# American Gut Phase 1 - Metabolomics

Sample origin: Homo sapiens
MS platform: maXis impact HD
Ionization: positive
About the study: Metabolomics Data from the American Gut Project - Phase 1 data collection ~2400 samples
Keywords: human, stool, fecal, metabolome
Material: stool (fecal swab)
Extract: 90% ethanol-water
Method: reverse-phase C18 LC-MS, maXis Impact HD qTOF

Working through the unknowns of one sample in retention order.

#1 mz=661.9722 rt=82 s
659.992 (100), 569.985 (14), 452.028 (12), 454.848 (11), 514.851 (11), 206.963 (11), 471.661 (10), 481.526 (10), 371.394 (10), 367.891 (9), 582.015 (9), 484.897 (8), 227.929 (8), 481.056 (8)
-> Likely inorganic or metal-containing ion. (p = 0.65)

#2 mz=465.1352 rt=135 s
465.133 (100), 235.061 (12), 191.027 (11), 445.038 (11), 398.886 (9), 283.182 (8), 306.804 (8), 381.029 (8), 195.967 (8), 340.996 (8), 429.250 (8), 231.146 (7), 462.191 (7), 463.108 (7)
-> Tentative composition C20H26NaO11+. A better scan would help confirm this.

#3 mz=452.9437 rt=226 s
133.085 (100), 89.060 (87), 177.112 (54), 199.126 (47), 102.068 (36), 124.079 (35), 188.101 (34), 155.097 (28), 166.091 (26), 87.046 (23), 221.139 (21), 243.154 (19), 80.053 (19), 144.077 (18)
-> Low-mass fragments fit 89.060 C4H9O2+. Possible markers: 89.060 (polyethylene glycol unit). No confident formula. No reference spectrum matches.

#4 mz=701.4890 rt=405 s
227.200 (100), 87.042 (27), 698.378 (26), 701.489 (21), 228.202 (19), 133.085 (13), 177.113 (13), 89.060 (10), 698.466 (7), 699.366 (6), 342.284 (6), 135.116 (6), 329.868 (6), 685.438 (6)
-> [M+NH4]+ of C34H66O13; a weak lead is CCCCCCCCCCCC(=O)OCCOCCOCCOCCOCCOCCOCCOCCOCCOCCOC(C)=O or something close to it. The selected precursor is its M+1 isotope peak. (p = 0.56)

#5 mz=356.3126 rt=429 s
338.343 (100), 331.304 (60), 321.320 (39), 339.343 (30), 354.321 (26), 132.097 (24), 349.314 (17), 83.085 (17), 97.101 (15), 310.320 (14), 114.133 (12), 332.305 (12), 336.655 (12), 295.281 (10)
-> Low-mass fragments fit 97.101 C7H13+, 83.085 C6H11+. No confident formula. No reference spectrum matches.

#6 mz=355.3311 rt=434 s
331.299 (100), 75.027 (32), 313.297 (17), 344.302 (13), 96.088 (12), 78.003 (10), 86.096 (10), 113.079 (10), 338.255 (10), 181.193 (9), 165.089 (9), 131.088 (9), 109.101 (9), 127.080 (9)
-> Low-mass fragments fit 109.101 C8H13+, 86.096 C5H12N+. No confident formula. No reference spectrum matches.

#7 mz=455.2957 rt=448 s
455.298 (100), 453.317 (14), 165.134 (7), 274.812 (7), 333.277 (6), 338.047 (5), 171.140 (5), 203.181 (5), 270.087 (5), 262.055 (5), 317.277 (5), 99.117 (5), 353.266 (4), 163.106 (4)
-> Low-mass fragments fit 163.106 C6H15N2O3+, 99.117 C7H15+. No confident formula. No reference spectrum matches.

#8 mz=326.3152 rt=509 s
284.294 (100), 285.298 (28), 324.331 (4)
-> Tentative formulas, best first: C19H40N3O+ (50% of fragment height). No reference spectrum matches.

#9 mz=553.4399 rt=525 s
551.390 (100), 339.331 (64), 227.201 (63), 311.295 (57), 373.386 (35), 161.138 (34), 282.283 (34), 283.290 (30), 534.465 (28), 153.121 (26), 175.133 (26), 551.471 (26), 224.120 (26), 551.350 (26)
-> No confident formula. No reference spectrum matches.

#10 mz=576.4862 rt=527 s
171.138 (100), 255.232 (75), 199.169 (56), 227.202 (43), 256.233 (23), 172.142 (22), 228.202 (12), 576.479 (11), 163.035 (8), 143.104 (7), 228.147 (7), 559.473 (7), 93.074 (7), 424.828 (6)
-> Low-mass fragments fit 171.138 C10H19O2+. No confident formula. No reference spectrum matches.

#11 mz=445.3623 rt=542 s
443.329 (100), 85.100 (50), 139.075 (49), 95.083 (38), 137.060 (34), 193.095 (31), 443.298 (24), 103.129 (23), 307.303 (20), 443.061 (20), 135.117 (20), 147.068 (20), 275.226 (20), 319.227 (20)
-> Low-mass fragments fit 137.060 C8H9O2+, 135.117 C10H15+. No confident formula. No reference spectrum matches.

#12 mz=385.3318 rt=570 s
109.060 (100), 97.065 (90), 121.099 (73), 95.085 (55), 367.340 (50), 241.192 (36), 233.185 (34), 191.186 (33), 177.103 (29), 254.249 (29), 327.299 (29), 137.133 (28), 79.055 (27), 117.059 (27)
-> Low-mass fragments fit 97.065 C6H9O+, 95.085 C7H11+. No confident formula. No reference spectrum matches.

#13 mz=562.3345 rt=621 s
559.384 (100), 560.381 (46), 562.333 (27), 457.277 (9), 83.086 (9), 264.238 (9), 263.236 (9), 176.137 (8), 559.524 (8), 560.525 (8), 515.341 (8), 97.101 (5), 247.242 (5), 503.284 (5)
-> Low-mass fragments fit 97.101 C7H13+, 83.086 C6H11+. No confident formula. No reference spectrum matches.
